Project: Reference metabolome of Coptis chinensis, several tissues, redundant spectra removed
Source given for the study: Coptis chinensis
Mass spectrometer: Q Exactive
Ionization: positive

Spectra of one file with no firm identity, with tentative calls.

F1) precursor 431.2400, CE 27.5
81.070 1.00 [C6H9+],
95.086 1.30 [C7H11+],
121.065 1.40 [C8H9O+],
122.069 1.40,
163.214 0.90,
431.241 100.00 [C23H36NaO6+ (precursor)]
-> Tentative composition C23H36NaO6+.

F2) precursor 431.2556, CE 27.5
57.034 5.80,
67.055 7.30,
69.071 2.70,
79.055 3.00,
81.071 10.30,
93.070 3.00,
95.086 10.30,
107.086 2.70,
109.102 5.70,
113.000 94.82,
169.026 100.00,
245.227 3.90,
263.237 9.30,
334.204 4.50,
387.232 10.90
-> Candidate ion formulas, none certain: C22H40O6P+ 0.52; C27H36NaO3+ 0.08. The first would be C22H39O6P as [M+H]+. Assuming C22H40O6P+: assigned ions: 263.237 C18H31O+, 169.026 C4H10O5P+, 113.000 CH6O4P+, 109.102 C8H13+, 95.086 C7H11+, 81.071 C6H9+, 67.055 C5H7+, 57.034 C3H5O+. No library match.

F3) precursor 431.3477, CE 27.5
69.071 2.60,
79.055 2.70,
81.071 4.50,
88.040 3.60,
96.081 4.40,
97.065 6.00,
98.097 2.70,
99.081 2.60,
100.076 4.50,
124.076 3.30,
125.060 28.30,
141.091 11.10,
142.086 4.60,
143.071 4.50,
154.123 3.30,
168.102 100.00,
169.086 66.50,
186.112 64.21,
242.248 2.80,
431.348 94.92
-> Candidate ion formulas, none certain: C23H47N2O5+ 0.72. The first would be C23H46N2O5 as [M+H]+. Assuming C23H47N2O5+: fragment formulas: 186.112 C9H16NO3+, 169.086 C9H13O3+, 168.102 C9H14NO2+, 143.071 C7H11O3+, 142.086 C7H12NO2+, 141.091 C8H13O2+, 125.060 C7H9O2+, 100.076 C5H10NO+, 97.065 C6H9O+, 96.081 C6H10N+, 81.071 C6H9+. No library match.

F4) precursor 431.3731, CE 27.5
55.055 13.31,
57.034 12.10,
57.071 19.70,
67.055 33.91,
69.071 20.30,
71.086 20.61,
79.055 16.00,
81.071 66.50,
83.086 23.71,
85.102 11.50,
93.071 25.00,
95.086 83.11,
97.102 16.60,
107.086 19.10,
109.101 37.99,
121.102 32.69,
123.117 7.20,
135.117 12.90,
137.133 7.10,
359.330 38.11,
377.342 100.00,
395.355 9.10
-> Mass differences fit 3 H2O to 377.342. Fragments with one fitting formula: 137.133 C10H17+, 135.117 C10H15+, 123.117 C9H15+, 121.102 C9H13+, 109.101 C8H13+, 107.086 C8H11+, 97.102 C7H13+, 95.086 C7H11+, 93.071 C7H9+, 85.102 C6H13+, 83.086 C6H11+, 79.055 C6H7+, 71.086 C5H11+. Formula: undetermined. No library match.

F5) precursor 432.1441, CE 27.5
208.075 2.20,
236.070 6.30 [C15H10NO2+],
237.077 3.90,
265.073 5.50,
280.097 2.80,
290.081 9.10 [C18H12NO3+],
302.081 3.40,
304.060 9.40 [C18H10NO4+],
318.076 13.70 [C19H12NO4+],
319.084 51.22 [C19H13NO4+•],
334.107 100.00 [C20H16NO4+],
432.144 57.81 [C25H22NO6+ (precursor)]
-> Ion C25H22NO6+, likely [M+H]+ of C25H21NO6; structure open.
Structure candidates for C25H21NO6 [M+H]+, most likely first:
COc1c(O)ccc2c1C(C1C=C(C)C(=O)O1)N(C)c1c-2ccc2cc3c(cc12)OCO3 (in silico) (0.07)
COc1ccc2c(c1OC)C(C1C=C(C)C(=O)O1)Nc1c-2ccc2cc3c(cc12)OCO3 (in silico) (0.07)
other (0.86)

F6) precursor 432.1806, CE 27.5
292.096 3.10,
319.084 3.00,
320.092 100.00 [C19H14NO4+],
334.108 6.50 [C20H16NO4+],
432.183 37.89 [C26H26NO5+ (precursor)]
-> Tentative composition C26H26NO5+.

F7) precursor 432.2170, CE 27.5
63.053 0.60,
220.970 0.50,
318.076 6.20 [C19H12NO4+],
332.092 2.70 [C20H14NO4+],
333.099 7.70 [C20H15NO4+•],
344.393 0.50,
404.221 2.20 [C26H30NO3+],
432.217 100.00 [C27H30NO4+ (precursor)]
-> Ion C27H30NO4+, likely [M]+ of C27H30NO4; structure open. Class: Protoberberine alkaloids and derivatives.
Structure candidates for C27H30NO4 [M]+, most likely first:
CCCCCCCCc1c2[n+](cc3c4c(ccc13)OCO4)CCc1cc3c(cc1-2)OCO3 (0.48)
CCCCCCCCc1c2c3c(ccc2cc2[n+]1CCc1cc4c(cc1-2)OCO4)OCO3 (0.09)
other (0.43)

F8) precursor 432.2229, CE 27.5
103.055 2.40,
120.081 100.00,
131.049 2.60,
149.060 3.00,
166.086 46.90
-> Fragments with one fitting formula: 120.081 C8H10N+. Commonly read as 120.081 (phenylalanine immonium), though other structures fit. Candidate ion formulas, none certain: C20H34NO9+ 0.89. The first would be C20H30O9 as [M+NH4]+. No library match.

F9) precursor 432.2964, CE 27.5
57.071 2.60,
69.034 2.10,
71.086 3.10,
81.071 2.10,
107.086 5.20 [C8H11+],
119.086 24.69 [C9H11+],
135.081 8.70 [C9H11O+],
136.062 100.00 [C5H6N5+],
168.102 2.40,
415.210 2.60,
432.297 42.31 [C23H38N5O3+ (precursor)]
-> Ion C23H38N5O3+, likely [M+H]+ of C23H37N5O3; structure open.
Structure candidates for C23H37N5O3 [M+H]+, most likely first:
O=C(O)CCCCCCCCCCCCCCCCC(=O)Nc1ncnc2nc[nH]c12 (in silico) (0.14)
10-(6-aminopurin-9-yl)-8-oxooctadecanoic acid, CCCCCCCCC(CC(=O)CCCCCCC(=O)O)n1cnc2c(N)ncnc21 (0.11)
9-(6-aminopurin-9-yl)-8-oxooctadecanoic acid, CCCCCCCCCC(C(=O)CCCCCCC(=O)O)n1cnc2c(N)ncnc21 (0.07)
other (0.68)

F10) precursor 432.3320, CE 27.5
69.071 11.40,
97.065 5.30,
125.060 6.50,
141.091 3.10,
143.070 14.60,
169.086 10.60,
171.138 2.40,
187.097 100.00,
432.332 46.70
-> Candidate ion formulas, none certain: C23H46NO6+ 0.87. Assuming C23H46NO6+: fragment formulas: 187.097 C9H15O4+, 169.086 C9H13O3+, 143.070 C7H11O3+, 125.060 C7H9O2+, 97.065 C6H9O+, 69.071 C5H9+. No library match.

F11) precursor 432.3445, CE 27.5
66.895 2.20,
133.875 2.40,
254.950 2.60,
302.245 83.69 [C18H33NNaO+],
330.277 19.60 [C20H37NNaO+],
432.344 100.00 [C25H47NNaO3+ (precursor)]
-> Tentative composition C25H47NNaO3+.

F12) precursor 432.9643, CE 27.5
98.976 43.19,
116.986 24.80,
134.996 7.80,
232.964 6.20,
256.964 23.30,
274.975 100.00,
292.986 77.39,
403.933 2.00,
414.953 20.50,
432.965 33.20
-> Likely inorganic or metal-containing ion.

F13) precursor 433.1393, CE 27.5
99.045 4.00 [C5H7O2+],
224.070 18.30 [C14H10NO2+],
225.078 19.20 [C14H11NO2+•],
254.083 3.30,
257.068 19.30 [C14H11NO4+•],
269.092 10.00 [C15H13N2O3+],
296.055 90.72 [C16H10NO5+],
389.150 100.00 [C23H21N2O4+],
433.139 84.18 [C24H21N2O6+ (precursor)]
-> Tentative composition C24H21N2O6+.

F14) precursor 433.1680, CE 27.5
66.065 0.60,
86.097 0.70,
158.104 0.60,
287.110 12.81 [C11H20NaO7+],
298.109 0.70,
325.114 0.70 [C12H21O10+],
331.088 0.70,
346.111 3.60,
433.168 100.00 [C17H30NaO11+ (precursor)]
-> Tentative composition C17H30NaO11+.

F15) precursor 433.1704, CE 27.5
69.034 4.20 [C4H5O+],
79.055 16.50 [C6H7+],
81.034 4.40 [C5H5O+],
81.071 74.32 [C6H9+],
83.050 3.90,
85.029 9.30 [C4H5O2+],
97.029 7.60 [C5H5O2+],
109.029 8.90 [C6H5O2+],
125.060 100.00 [C7H9O2+],
127.039 12.20 [C6H7O3+],
153.055 77.88 [C8H9O3+],
171.065 25.20 [C8H11O4+],
279.086 6.70,
297.097 15.60 [C14H17O7+],
315.107 26.10 [C14H19O8+]
-> Ion C19H29O11+, likely [M+H]+ of C19H28O11; structure open.

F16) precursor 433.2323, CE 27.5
55.055 1.20 [C4H7+],
57.071 10.40 [C4H9+],
67.055 1.40 [C5H7+],
69.070 1.10 [C5H9+],
71.086 6.60 [C5H11+],
81.071 3.20 [C6H9+],
83.086 2.70 [C6H11+],
85.102 5.00 [C6H13+],
89.060 0.90 [C4H9O2+],
95.086 4.50 [C7H11+],
109.101 1.40 [C8H13+],
119.086 0.90 [C9H11+],
120.966 6.70,
121.064 5.90 [C8H9O+],
123.117 0.90 [C9H15+],
154.123 3.10,
176.993 1.20 [C3H7NaO5P+],
195.003 7.20 [C3H9NaO6P+],
271.097 2.90,
313.274 12.00,
415.220 1.60,
433.233 100.00 [C19H39NaO7P+ (precursor)]
-> Composition C19H39NaO7P+; not identified further. Class: Glycerophospholipids.

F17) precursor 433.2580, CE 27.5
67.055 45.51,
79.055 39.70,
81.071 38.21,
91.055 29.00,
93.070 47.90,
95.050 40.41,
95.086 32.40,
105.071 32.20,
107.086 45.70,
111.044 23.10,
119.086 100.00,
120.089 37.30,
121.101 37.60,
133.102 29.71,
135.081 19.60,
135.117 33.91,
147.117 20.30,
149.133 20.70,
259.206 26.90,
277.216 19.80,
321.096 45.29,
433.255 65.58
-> Candidate ion formulas, none certain: C25H37O6+ 0.51. The first would be C25H36O6 as [M+H]+. Assuming C25H37O6+: fragments: 277.216 C18H29O2+, 259.206 C18H27O+, 149.133 C11H17+, 147.117 C11H15+, 135.117 C10H15+, 135.081 C9H11O+, 133.102 C10H13+, 121.101 C9H13+, 119.086 C9H11+, 111.044 C6H7O2+, 107.086 C8H11+, 105.071 C8H9+, 95.086 C7H11+, 95.050 C6H7O+, 93.070 C7H9+, 91.055 C7H7+, 81.071 C6H9+, 79.055 C6H7+, 67.055 C5H7+. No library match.

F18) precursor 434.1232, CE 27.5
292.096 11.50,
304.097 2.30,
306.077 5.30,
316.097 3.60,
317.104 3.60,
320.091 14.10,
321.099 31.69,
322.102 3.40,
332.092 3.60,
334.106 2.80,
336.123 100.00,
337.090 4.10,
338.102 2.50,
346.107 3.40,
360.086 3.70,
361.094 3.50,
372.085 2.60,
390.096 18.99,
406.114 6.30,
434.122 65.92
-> Candidate ion formulas, none certain: C24H20NO7+ 0.84. Assuming C24H20NO7+: assigned ions: 390.096 C22H16NO6+, 336.123 C20H18NO4+, 320.091 C19H14NO4+, 306.077 C18H12NO4+, 292.096 C18H14NO3+. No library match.

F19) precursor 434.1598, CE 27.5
67.055 2.10 [C5H7+],
81.071 1.80 [C6H9+],
95.086 2.90 [C7H11+],
98.985 2.70,
147.044 2.40 [C9H7O2+],
154.123 1.80 [C9H16NO+],
176.070 9.90 [C10H10NO2+],
203.106 1.60 [C13H15O2+],
228.101 11.40,
230.082 1.90 [C13H12NO3+],
290.093 2.70 [C19H14O3+•],
321.101 2.10,
330.125 7.80 [C22H18O3+•],
332.103 1.70,
336.124 11.90 [C20H18NO4+],
336.261 2.70,
346.118 2.60,
361.144 6.00 [C23H21O4+],
362.137 2.00,
378.170 26.81 [C23H24NO4+],
416.227 1.90,
434.160 100.00 [C25H24NO6+ (precursor)]
-> Tentative composition C25H24NO6+.
Structure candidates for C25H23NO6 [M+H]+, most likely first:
CCC(NC(=O)CCc1c(C)c2cc3c(-c4ccccc4)coc3cc2oc1=O)C(=O)O (0.05)
CCn1cc(C=C2Oc3cc(OC(=O)C4CCCO4)ccc3C2=O)c2cc(OC)ccc21 (0.04)
COc1ccc2c(c1)c(C=C1Oc3cc(OC(=O)C4CCCO4)cc(C)c3C1=O)cn2C (0.03)
COc1ccc2c(c1)c(C=C1Oc3c(ccc(OC(=O)C4CCCO4)c3C)C1=O)cn2C (0.03)
other (0.85)

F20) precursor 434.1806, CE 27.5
69.034 3.90 [C4H5O+],
85.029 9.60 [C4H5O2+],
87.045 2.80,
97.029 4.00 [C5H5O2+],
107.050 97.22 [C7H7O+],
123.044 15.70 [C7H7O2+],
143.049 8.40 [C10H7O+],
145.065 12.50 [C10H9O+],
161.060 39.79 [C10H9O2+],
219.138 3.10,
237.091 6.90 [C16H13O2+],
255.101 45.90 [C16H15O3+],
272.128 18.20 [C16H18NO3+],
434.181 100.00 [C22H28NO8+ (precursor)]
-> [M+H]+ of C22H27NO8; a weak lead is OCC1OC(Oc2ccc(CC3NCCc4cc(O)c(O)cc43)cc2)C(O)C(O)C1O or something close to it. Class: Isoquinolines and derivatives.
Structure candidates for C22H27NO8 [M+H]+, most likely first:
OCC1OC(Oc2ccc(CC3NCCc4cc(O)c(O)cc43)cc2)C(O)C(O)C1O (0.53)
other (0.47)

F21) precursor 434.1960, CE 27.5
88.076 1.10 [C4H10NO+],
95.086 1.10 [C7H11+],
242.247 4.60,
292.097 2.40 [C18H14NO3+],
317.104 2.30 [C20H15NO3+•],
320.092 7.90 [C19H14NO4+],
321.100 5.20 [C19H15NO4+•],
330.113 1.90 [C21H16NO3+],
334.107 3.00 [C20H16NO4+],
335.114 8.80 [C20H17NO4+•],
336.123 3.10 [C20H18NO4+],
348.086 14.40 [C20H14NO5+],
348.124 2.70 [C21H18NO4+],
362.102 19.60 [C21H16NO5+],
362.139 1.80 [C22H20NO4+],
363.146 1.20,
370.198 2.80,
374.173 4.90,
376.116 13.10,
402.170 9.80 [C25H24NO4+],
404.150 4.50 [C24H22NO5+],
434.196 100.00 [C26H28NO5+ (precursor)]
-> Ion C26H28NO5+, likely [M]+ of C26H28NO5; structure open.

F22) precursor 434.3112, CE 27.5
60.045 5.60 [C2H6NO+],
67.055 6.10 [C5H7+],
72.045 8.90 [C3H6NO+],
74.024 5.50 [C2H4NO2+],
81.071 7.00 [C6H9+],
88.040 6.30 [C3H6NO2+],
90.056 19.70 [C3H8NO2+],
95.086 6.60 [C7H11+],
102.056 13.31 [C4H8NO2+],
114.055 17.10 [C5H8NO2+],
118.050 13.40 [C4H8NO3+],
132.066 33.11 [C5H10NO3+],
134.081 8.10 [C5H12NO3+],
136.061 6.30 [C4H10NO4+],
160.060 9.50 [C6H10NO4+],
178.071 20.00 [C6H12NO5+],
336.260 6.60,
348.086 7.50,
362.102 12.00,
376.117 9.10,
416.300 6.80 [C22H42NO6+],
434.311 100.00 [C22H44NO7+ (precursor)]
-> Tentative composition C22H44NO7+.
